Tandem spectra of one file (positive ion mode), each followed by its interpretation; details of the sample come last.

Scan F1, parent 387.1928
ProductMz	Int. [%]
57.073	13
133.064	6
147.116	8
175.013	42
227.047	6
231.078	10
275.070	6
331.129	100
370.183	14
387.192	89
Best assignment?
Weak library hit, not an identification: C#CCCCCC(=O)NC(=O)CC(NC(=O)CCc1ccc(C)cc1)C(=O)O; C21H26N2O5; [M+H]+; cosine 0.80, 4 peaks. No formula scored well. Neutral losses: C4H8 to 331.129. Small ions: 147.116 C11H15+. tR 0.7 min.

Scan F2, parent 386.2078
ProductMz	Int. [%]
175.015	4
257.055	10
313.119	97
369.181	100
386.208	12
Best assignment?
Ion formula probably C19H33NO5P+. (p = 0.57). tR 0.8 min.
Peak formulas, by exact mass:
m/z 386.208 C19H33NO5P+ (precursor)
m/z 369.181 C19H30O5P+ (loss of NH3)
m/z 313.119 C15H22O5P+ (loss of C4H11N)
m/z 257.055 C11H14O5P+
m/z 175.015 C6H8O4P+

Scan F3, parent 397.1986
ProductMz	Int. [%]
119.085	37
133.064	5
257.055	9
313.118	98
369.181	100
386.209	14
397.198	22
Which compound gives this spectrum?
Composition C24H29O5+; not identified further. A better scan would help confirm this. Some main peaks are unassigned, so the spectrum may be mixed. tR 0.8 min.

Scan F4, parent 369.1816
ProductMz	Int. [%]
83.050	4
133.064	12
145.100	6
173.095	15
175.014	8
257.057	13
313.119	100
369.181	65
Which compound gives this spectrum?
Ion formula probably C21H25N2O4+. (p = 0.73). tR 0.9 min.
Peak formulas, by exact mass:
m/z 369.181 C21H25N2O4+ (precursor)
m/z 313.119 C17H17N2O4+ (loss of C4H8)
m/z 257.057 C13H9N2O4+
m/z 173.095 C12H13O+
m/z 145.100 C11H13+
m/z 133.064 C9H9O+
m/z 83.050 C5H7O+

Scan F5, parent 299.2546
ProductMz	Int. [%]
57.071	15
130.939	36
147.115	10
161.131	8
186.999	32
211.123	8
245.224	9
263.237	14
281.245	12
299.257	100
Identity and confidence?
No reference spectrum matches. No formula scored well. Neutral losses: H2O to 281.245, 3 H2O to 245.224. tR 1.0 min.

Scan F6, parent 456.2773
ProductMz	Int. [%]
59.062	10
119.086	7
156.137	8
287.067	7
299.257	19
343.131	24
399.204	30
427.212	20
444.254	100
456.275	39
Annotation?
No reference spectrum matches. No formula scored well. Small ions: 119.086 C9H11+. tR 1.0 min.

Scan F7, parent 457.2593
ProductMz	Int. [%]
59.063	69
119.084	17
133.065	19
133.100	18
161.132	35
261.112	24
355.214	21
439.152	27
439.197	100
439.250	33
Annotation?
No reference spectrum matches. No formula scored well. Neutral losses: H2O to 439.250. Small ions: 161.132 C12H17+. tR 1.0 min.

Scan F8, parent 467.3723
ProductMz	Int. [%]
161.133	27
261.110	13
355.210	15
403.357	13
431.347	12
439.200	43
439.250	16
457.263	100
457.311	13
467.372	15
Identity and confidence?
Ion formula probably C28H51O5+. Some main peaks are unassigned, so the spectrum may be mixed. tR 1.1 min.

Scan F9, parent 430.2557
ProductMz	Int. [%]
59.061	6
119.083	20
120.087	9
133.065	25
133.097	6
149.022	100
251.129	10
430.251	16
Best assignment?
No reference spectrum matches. No formula scored well. Small ions: 133.097 C5H13N2O2+, 59.061 C2H7N2+. tR 1.1 min.

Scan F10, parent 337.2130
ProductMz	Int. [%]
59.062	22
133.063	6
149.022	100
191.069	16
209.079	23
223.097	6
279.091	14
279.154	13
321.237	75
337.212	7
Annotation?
Ion formula probably C18H34KO3+. This ion alone may not settle the call. Some main peaks are unassigned, so the spectrum may be mixed. tR 1.1 min.

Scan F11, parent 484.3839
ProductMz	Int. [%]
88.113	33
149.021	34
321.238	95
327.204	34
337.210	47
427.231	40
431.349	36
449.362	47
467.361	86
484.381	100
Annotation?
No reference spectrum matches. Formula candidates: C23H55N3O5P+ (score 0.23, explains 61%). Neutral losses: NH3 to 467.361. Small ions: 88.113 C5H14N+. tR 1.1 min.

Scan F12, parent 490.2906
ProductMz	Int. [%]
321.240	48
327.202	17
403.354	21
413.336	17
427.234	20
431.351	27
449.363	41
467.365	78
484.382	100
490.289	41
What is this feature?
Ion formula probably C22H46NNaO7P+. This ion alone may not settle the call. Some main peaks are unassigned, so the spectrum may be mixed. tR 1.1 min.

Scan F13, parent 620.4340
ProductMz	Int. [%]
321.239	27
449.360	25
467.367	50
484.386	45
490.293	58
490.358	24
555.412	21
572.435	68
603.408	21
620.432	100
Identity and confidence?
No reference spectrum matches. No formula scored well. Neutral losses: NH3 to 603.408. tR 1.2 min.

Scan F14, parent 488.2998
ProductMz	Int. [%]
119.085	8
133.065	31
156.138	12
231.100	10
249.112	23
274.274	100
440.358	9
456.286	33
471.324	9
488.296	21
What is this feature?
Ion formula probably C28H42NO6+. (p = 0.66). tR 1.2 min.
Peak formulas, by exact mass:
m/z 488.296 C28H42NO6+ (precursor)
m/z 274.274 C16H36NO2+
m/z 249.112 C14H17O4+
m/z 231.100 C14H15O3+
m/z 156.138 C9H18NO+
m/z 133.065 C9H9O+
m/z 119.085 C9H11+

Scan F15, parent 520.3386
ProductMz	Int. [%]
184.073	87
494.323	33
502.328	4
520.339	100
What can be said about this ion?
Tentatively the lipid LPC 18:2 (C26H50NO7P, [M+H]+). (p = 0.68). tR 1.2 min.
Peak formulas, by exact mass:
m/z 520.339 C26H51NO7P+ (precursor)
m/z 502.328 C26H49NO6P+ (loss of H2O)
m/z 494.323 C24H49NO7P+ (loss of C2H2)
m/z 184.073 C5H15NO4P+

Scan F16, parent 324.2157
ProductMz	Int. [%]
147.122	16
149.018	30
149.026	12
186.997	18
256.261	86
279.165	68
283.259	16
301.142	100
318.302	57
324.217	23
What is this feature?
Ion formula probably C18H30NO4+. A better scan would help confirm this. Some main peaks are unassigned, so the spectrum may be mixed. tR 1.2 min.

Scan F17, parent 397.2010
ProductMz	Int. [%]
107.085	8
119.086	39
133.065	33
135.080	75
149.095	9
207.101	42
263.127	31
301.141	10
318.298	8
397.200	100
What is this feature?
Ion formula probably C24H29O5+. (p = 0.58). tR 1.2 min.
Peak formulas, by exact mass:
m/z 397.200 C24H29O5+ (precursor)
m/z 263.127 C15H19O4+
m/z 207.101 C12H15O3+
m/z 149.095 C10H13O+
m/z 135.080 C9H11O+
m/z 133.065 C9H9O+
m/z 119.086 C9H11+
m/z 107.085 C8H11+
Chance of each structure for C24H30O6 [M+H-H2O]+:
Dimethyldibenzylidene sorbitol, Cc1ccc(C2OC3COC(c4ccc(C)c(C)c4)OC3C(C(O)CO)O2)cc1C 0.10
Cc1cc(C)cc(C2OC3COC(c4cc(C)cc(C)c4)OC3C(C(O)CO)O2)c1 0.03
not listed 0.87

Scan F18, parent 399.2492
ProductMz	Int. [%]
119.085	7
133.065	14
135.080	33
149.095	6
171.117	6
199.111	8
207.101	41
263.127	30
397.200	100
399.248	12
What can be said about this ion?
Composition C18H40O7P+; not identified further. A better scan would help confirm this. tR 1.2 min.

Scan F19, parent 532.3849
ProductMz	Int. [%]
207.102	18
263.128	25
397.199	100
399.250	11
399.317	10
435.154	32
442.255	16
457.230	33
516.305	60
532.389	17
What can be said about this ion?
Ion formula probably C28H54NO8+. A better scan would help confirm this. Some main peaks are unassigned, so the spectrum may be mixed. tR 1.2 min.

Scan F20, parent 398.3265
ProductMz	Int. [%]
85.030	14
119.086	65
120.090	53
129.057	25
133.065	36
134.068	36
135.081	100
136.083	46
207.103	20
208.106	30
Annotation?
Ion formula probably C23H44NO4+. (p = 0.57). tR 1.2 min.
Peak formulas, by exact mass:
m/z 207.103 C12H15O3+
m/z 135.081 C9H11O+
m/z 133.065 C9H9O+
m/z 129.057 C9H7N+•
m/z 119.086 C9H11+

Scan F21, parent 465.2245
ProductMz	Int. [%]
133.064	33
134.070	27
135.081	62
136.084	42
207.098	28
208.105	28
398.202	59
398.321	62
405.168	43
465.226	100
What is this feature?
Ion formula probably C26H34NaO6+. This ion alone may not settle the call. (p = 0.66). tR 1.3 min.
Peak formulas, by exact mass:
m/z 465.226 C26H34NaO6+ (precursor)
m/z 405.168 C23H26NaO5+ (loss of C3H8O)
m/z 207.098 C10H16NaO3+
m/z 135.081 C9H11O+
m/z 133.064 C9H9O+

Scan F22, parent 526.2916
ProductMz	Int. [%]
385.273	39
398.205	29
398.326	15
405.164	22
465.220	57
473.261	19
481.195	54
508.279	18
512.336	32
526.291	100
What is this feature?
Ion formula probably C27H45NO7P+. tR 1.3 min.

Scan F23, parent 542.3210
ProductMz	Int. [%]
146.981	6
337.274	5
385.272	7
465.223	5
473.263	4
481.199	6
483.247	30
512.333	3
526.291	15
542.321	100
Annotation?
Tentatively the lipid LPC 18:2 (C26H50NO7P, [M+Na]+). (p = 0.59). tR 1.3 min.
Peak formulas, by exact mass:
m/z 542.321 C26H50NNaO7P+ (precursor)
m/z 526.291 C25H46NNaO7P+ (loss of CH4)
m/z 483.247 C23H41NaO7P+ (loss of C3H9N)
m/z 337.274 C21H37O3+
m/z 146.981 C2H5NaO4P+

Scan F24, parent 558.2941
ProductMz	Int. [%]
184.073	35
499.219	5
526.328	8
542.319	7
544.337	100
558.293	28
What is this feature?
Ion formula probably C26H50KNO7P+. Some main peaks are unassigned, so the spectrum may be mixed. tR 1.3 min.

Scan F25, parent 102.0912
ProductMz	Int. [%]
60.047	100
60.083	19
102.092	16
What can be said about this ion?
Ion formula probably C5H12NO+. Some main peaks are unassigned, so the spectrum may be mixed. tR 1.3 min.

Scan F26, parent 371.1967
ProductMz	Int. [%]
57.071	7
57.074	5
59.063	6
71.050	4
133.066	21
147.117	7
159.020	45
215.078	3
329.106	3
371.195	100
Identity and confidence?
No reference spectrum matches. Formula candidates: C21H27N2O4+ (score 0.20, explains 56%); C19H32O5P+ (score 0.09, explains 56%). Small ions: 147.117 C11H15+, 71.050 C4H7O+. tR 1.3 min.

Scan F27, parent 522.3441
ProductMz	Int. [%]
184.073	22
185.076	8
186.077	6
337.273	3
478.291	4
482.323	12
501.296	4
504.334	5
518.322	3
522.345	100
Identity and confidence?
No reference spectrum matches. No formula scored well. Neutral losses: H2O to 504.334. tR 1.3 min.

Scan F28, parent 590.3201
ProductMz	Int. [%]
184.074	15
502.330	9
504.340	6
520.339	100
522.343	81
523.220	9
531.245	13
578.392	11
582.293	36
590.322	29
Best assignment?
Ion formula probably C30H50NNaO7P+. tR 1.3 min.

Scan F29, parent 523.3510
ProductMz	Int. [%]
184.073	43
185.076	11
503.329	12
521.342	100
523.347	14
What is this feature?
Ion formula probably C25H52N2O7P+. Some main peaks are unassigned, so the spectrum may be mixed. tR 1.3 min.

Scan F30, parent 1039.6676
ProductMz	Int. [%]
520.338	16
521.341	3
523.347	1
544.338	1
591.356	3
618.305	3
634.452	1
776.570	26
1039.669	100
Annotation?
Tentatively the lipid LPC 18:2 (C26H50NO7P, [2M+H]+). This ion alone may not settle the call. (p = 0.53). tR 1.4 min.

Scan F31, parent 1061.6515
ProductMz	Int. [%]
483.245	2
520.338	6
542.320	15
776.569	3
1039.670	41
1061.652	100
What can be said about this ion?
Ion formula probably C52H100N2NaO14P2+. This ion alone may not settle the call. tR 1.4 min.

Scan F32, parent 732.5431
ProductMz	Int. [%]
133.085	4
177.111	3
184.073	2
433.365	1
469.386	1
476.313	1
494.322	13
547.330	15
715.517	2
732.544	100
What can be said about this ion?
Likely formula C36H74O13 ([M+NH4]+, ion C36H78NO13+). A better scan would help confirm this. (p = 0.72). tR 1.4 min.
Peak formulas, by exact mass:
m/z 732.544 C36H78NO13+ (precursor)
m/z 715.517 C36H75O13+ (loss of NH3)
m/z 547.330 C24H51O13+
m/z 184.073 C9H12O4+•
m/z 177.111 C8H17O4+
m/z 133.085 C6H13O3+
Chance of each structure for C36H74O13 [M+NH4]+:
CCCCCCCCCCCCOCCOCCOCCOCCOCCOCCOCCOCCOCCOCCOCCOCCO 0.31
not listed 0.69

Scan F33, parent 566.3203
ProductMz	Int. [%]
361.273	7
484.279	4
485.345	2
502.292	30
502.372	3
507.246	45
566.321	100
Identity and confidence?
Likely the lipid LPC 20:4 (C28H50NO7P, [M+Na]+). (p = 0.79). tR 1.4 min.
Peak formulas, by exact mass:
m/z 566.321 C28H50NNaO7P+ (precursor)
m/z 507.246 C25H41NaO7P+ (loss of C3H9N)

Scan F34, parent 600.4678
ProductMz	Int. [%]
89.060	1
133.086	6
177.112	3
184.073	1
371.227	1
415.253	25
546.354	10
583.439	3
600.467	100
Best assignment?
[M+NH4]+ of C30H62O10; a weak lead is Polidocanol, CCCCCCCCCCCCOCCOCCOCCOCCOCCOCCOCCOCCOCCO or something close to it. Likely class: Organooxygen compounds. (p = 0.55). tR 1.6 min.
Peak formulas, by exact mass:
m/z 600.467 C30H66NO10+ (precursor)
m/z 583.439 C30H63O10+ (loss of NH3)
m/z 415.253 C18H39O10+
m/z 371.227 C16H35O9+
m/z 177.112 C8H17O4+
m/z 133.086 C6H13O3+
m/z 89.060 C4H9O2+
Chance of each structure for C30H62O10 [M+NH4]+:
Polidocanol, CCCCCCCCCCCCOCCOCCOCCOCCOCCOCCOCCOCCOCCO 0.55
CCCCCCCCCCC(C)OCCOCCOCCOCCOCCOCCOCCOCCOCCO (in silico) 0.05
not listed 0.40

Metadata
Organism or sample type: Homo sapiens
Material: plasma
Study: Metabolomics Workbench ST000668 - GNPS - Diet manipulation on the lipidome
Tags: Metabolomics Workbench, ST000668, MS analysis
